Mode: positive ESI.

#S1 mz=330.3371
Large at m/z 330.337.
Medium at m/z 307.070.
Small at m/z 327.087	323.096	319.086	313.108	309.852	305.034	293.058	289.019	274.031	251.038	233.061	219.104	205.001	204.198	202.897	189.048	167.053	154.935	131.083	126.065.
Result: Best ion formula, uncertain: C20H44NO2+. This scan alone may not settle the call. Retention time: 4.5 min.

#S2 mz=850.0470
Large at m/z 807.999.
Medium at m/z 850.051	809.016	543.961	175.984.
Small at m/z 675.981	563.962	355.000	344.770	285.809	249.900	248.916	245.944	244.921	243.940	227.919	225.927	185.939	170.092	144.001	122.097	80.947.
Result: Neutral losses: C3H6 to 807.999. By mass alone: 122.097 C8H12N+. No confident formula. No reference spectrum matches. Retention time: 8.7 min.

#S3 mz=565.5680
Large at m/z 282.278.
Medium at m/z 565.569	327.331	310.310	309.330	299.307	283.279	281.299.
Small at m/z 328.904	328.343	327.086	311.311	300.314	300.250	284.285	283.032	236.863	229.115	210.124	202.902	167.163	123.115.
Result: Best ion formula, uncertain: C36H73N2O2+. This scan alone may not settle the call. Retention time: 8.7 min.
Assigned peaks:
- 282.278: C18H36NO+
- 299.307: C18H39N2O+
- 310.310: C20H40NO+
- 565.569: C36H73N2O2+ (precursor)
Ranked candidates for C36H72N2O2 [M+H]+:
- N-[2-(hexadecanoylamino)ethyl]octadecanamide, CCCCCCCCCCCCCCCCCC(=O)NCCNC(=O)CCCCCCCCCCCCCCC 0.24
- N-[4-(hexadecanoylamino)butyl]hexadecanamide, CCCCCCCCCCCCCCCC(=O)NCCCCNC(=O)CCCCCCCCCCCCCCC 0.11
- something else 0.65

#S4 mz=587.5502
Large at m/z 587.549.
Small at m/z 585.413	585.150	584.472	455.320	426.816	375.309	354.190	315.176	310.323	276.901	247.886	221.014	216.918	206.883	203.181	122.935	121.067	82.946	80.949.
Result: Ion formula C36H72N2NaO2+; adduct and structure open. This ion alone may not settle the call. Retention time: 8.8 min.

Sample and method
Mass spectrometer: maXis
Study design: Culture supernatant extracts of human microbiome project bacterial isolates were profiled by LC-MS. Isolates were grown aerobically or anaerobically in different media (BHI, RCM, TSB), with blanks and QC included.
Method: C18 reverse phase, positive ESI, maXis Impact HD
Run type: blank
Project: HMP cultures full set
Repository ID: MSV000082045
